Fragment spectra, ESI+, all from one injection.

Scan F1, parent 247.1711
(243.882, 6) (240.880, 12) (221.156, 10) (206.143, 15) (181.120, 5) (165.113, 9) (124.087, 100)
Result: Ion formula probably C16H23O2+. This scan alone may not settle the call. Estimated probability 0.68. RT 4.9 min.
Assigned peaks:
m/z 221.156 C14H21O2+

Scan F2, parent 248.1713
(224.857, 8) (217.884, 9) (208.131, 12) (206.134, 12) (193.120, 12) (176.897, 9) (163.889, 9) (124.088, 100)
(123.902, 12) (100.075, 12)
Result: Ion formula probably C12H19N6+. What was isolated is the M+1 isotope of that ion. Estimated probability 0.63. RT 5.0 min.

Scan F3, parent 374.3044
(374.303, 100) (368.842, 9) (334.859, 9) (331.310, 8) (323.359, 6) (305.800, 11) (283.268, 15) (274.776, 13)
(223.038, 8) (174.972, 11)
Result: Ion formula probably C22H41NNaO2+. Another ion of the same compound would help confirm this. RT 5.1 min.

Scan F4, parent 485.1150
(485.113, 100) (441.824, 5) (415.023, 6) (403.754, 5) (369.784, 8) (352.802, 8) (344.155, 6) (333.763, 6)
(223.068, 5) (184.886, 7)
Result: Ion formula probably C23H21F3N2NaO3S+. Another ion of the same compound would help confirm this. RT 5.1 min.

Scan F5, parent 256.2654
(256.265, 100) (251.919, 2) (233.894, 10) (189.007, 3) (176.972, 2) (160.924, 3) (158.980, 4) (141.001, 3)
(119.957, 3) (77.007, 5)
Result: Ion formula probably C16H34NO+. This scan alone may not settle the call. RT 5.1 min.

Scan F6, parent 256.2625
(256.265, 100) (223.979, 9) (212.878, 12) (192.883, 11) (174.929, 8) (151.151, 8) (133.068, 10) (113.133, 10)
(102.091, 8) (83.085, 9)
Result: Ion formula probably C16H34NO+. This scan alone may not settle the call. RT 5.2 min.

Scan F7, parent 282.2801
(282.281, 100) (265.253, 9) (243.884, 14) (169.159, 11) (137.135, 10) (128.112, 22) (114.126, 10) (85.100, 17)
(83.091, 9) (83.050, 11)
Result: Ion formula probably C18H36NO+. RT 5.2 min.

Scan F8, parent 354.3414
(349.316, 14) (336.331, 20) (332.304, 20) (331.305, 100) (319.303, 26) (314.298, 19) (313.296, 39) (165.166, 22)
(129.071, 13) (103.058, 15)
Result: Ion formula C22H44NO2+; adduct and structure open. This scan alone may not settle the call. Much of the strong signal is not assigned to this ion. RT 5.3 min.

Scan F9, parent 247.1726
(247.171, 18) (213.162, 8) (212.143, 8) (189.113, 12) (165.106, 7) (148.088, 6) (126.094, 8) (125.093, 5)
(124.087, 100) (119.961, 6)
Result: Ion formula probably C16H23O2+. This scan alone may not settle the call. Estimated probability 0.85. RT 5.4 min.

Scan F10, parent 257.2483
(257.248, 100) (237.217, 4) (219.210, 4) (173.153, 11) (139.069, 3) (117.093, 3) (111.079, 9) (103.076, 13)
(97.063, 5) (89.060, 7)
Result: Ion formula C16H33O2+; adduct and structure open. RT 5.4 min.

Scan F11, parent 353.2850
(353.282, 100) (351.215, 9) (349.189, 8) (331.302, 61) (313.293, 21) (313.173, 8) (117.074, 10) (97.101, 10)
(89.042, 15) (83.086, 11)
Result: Low-mass fragments fit 97.101 C7H13+, 83.086 C6H11+. No formula scored well. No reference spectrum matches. RT 5.4 min.

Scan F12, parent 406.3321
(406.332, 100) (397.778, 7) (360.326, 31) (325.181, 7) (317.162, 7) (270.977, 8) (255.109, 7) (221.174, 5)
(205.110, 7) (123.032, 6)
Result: Ion formula probably C25H44NO3+. RT 5.5 min.

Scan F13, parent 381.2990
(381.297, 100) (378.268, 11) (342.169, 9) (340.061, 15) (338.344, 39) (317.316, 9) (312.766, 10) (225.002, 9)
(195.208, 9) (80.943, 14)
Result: Ion formula C21H42NaO4+; adduct and structure open. Another ion of the same compound would help confirm this. RT 5.5 min.

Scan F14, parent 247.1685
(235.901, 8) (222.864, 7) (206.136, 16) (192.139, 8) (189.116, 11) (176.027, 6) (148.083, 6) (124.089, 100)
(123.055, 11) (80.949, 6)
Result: Ion formula probably C12H19N6+. This scan alone may not settle the call. Estimated probability 0.82. RT 5.5 min.
Assigned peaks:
m/z 124.089 C6H10N3+
m/z 189.116 C10H13N4+

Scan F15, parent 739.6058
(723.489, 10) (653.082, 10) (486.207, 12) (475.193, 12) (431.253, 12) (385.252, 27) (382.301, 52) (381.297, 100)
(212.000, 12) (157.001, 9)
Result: Ion formula C42H84NaO8+; adduct and structure open. This scan alone may not settle the call. RT 5.6 min.

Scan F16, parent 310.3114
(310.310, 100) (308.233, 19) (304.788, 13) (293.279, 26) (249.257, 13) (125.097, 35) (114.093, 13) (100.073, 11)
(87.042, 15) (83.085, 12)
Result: Ion formula probably C20H40NO+. RT 5.6 min.

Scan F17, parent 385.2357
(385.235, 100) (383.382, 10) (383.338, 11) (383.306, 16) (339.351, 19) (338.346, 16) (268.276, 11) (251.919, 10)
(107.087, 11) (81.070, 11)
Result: Ion formula probably C22H34NaO4+. This scan alone may not settle the call. RT 5.6 min.

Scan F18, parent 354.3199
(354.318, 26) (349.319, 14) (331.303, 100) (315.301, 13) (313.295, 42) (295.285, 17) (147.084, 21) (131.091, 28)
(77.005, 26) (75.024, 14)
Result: No formula scored well. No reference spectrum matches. RT 5.6 min.

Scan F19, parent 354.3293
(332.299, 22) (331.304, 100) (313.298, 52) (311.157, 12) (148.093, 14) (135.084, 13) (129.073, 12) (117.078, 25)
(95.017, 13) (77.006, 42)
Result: No formula scored well. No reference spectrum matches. RT 5.7 min.

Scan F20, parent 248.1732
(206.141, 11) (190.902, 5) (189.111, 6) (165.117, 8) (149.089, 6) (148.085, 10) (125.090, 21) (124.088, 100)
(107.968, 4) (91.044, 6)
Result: Ion formula probably C12H19N6+. What was isolated is the M+1 isotope of that ion. Estimated probability 0.85. RT 5.7 min.

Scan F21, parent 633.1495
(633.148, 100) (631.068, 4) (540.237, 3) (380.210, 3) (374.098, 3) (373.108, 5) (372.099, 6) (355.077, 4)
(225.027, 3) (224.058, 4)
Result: Ion formula probably C27H30NaO16+. Another ion of the same compound would help confirm this. Estimated probability 0.75. RT 5.7 min.
Assigned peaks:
m/z 355.077 C17H16NaO7+
m/z 633.148 C27H30NaO16+ precursor

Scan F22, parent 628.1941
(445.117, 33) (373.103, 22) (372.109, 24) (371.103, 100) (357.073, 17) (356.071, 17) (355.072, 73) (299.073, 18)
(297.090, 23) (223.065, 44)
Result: Ion formula probably C27H34NO16+. This scan alone may not settle the call. Estimated probability 0.70. RT 5.7 min.
Assigned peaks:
m/z 297.090 C21H13O2+
m/z 355.072 C8H19O15+
m/z 356.071 C7H18NO15+

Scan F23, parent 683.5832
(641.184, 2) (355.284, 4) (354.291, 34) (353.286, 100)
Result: Ranked ion formulas (unconfirmed): C40H80N2O4P+ 0.09. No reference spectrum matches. RT 5.8 min.

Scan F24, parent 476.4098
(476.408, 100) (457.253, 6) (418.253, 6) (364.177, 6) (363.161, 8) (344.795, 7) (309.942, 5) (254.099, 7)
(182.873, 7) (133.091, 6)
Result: Ion formula C28H55NNaO3+; adduct and structure open. Another ion of the same compound would help confirm this. RT 5.9 min.

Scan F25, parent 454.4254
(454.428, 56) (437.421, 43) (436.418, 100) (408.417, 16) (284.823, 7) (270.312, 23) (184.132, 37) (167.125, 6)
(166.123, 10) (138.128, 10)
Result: Tentatively 10-(octadecylamino)-10-oxodecanoic acid, CCCCCCCCCCCCCCCCCCNC(=O)CCCCCCCCC(=O)O or a related isomer (C28H55NO3, [M+H]+). Estimated probability 0.63. RT 5.9 min.
Assigned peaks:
m/z 138.128 C9H16N+
m/z 166.123 C10H16NO+
m/z 184.132 C10H18NO2+
m/z 270.312 C18H40N+
m/z 408.417 C27H54NO+
m/z 436.418 C28H54NO2+
m/z 454.428 C28H56NO3+ precursor
Structure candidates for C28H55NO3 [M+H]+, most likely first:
10-(octadecylamino)-10-oxodecanoic acid, CCCCCCCCCCCCCCCCCCNC(=O)CCCCCCCCC(=O)O, p=0.63
not listed, p=0.37

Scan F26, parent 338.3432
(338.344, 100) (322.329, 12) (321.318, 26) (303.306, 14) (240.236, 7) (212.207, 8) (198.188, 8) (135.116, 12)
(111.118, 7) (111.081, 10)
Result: Likely the lipid FA 22:1 amide (C22H43NO, [M+H]+). Estimated probability 0.76. RT 5.9 min.
Assigned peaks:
m/z 111.081 C7H11O+
m/z 111.118 C8H15+
m/z 135.116 C10H15+
m/z 303.306 C22H39+
m/z 321.318 C22H41O+
m/z 338.344 C22H44NO+ precursor

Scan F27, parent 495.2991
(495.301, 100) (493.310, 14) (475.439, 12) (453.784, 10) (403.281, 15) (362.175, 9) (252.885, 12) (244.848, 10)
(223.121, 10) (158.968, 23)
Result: Ion formula C29H45NaO3P+; adduct and structure open. Another ion of the same compound would help confirm this. RT 5.9 min.

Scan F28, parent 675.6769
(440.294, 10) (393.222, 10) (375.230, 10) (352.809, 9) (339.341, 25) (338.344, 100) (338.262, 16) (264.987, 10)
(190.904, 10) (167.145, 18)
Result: Ion formula C44H87N2O2+; adduct and structure open. This scan alone may not settle the call. Estimated probability 0.95. RT 5.9 min.
Assigned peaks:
m/z 338.344 C22H44NO+
m/z 339.341 C21H43N2O+

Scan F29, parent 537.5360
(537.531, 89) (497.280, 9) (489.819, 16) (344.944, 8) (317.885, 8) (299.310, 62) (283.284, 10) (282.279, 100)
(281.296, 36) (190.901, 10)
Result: Ion formula probably C34H69N2O2+. Estimated probability 0.56. RT 6.0 min.
Assigned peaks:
m/z 281.296 C18H37N2+
m/z 282.279 C18H36NO+
m/z 537.531 C34H69N2O2+ precursor
Structure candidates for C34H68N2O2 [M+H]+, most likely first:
N-[2-(hexadecanoylamino)ethyl]hexadecanamide, CCCCCCCCCCCCCCCC(=O)NCCNC(=O)CCCCCCCCCCCCCCC, p=0.34
not listed, p=0.66

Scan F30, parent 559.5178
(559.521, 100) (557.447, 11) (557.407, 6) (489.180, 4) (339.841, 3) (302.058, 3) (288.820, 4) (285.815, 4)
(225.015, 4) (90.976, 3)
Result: Ion formula probably C34H68N2NaO2+. Another ion of the same compound would help confirm this. RT 6.0 min.

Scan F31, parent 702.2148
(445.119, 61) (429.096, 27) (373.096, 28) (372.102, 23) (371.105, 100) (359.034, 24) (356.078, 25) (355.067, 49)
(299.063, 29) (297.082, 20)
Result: Reads as siloxane background ion. This scan alone may not settle the call. Estimated probability 0.92. RT 6.1 min.

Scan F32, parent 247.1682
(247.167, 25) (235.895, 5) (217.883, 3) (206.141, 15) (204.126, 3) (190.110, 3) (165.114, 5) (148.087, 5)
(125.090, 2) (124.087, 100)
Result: Ion formula probably C12H19N6+. This scan alone may not settle the call. Estimated probability 0.85. RT 6.1 min.
Assigned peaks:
m/z 124.087 C6H10N3+
m/z 148.087 C8H10N3+
m/z 165.114 C8H13N4+
m/z 206.141 C10H16N5+
m/z 247.167 C12H19N6+ precursor

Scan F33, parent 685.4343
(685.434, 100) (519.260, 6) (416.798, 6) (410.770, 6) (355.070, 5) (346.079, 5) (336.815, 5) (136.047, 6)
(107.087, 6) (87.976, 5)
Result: Ion formula C42H63NaO4P+; adduct and structure open. Another ion of the same compound would help confirm this. RT 6.2 min.

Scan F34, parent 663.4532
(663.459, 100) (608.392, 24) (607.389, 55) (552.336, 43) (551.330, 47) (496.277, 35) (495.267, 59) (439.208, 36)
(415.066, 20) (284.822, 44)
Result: Tentatively Tris(2,4-di-tert-butylphenyl)phosphate, CC(C)(C)c1ccc(OP(=O)(Oc2ccc(C(C)(C)C)cc2C(C)(C)C)Oc2ccc(C(C)(C)C)cc2C(C)(C)C)c(C(C)(C)C)c1 or a related isomer (C42H63O4P, [M+H]+). RT 6.2 min.

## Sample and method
Organism or sample type: Homo sapiens
Acquired on: maXis
Preparation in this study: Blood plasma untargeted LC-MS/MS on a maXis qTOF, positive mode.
Material: blood plasma
Time: 030 min after dosing
Clinical group: after antibiotics
Treatment: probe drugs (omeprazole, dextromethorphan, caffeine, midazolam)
Method: LC-MS/MS positive mode maXis
Project: INN - Drug Metabolism Blood
Repository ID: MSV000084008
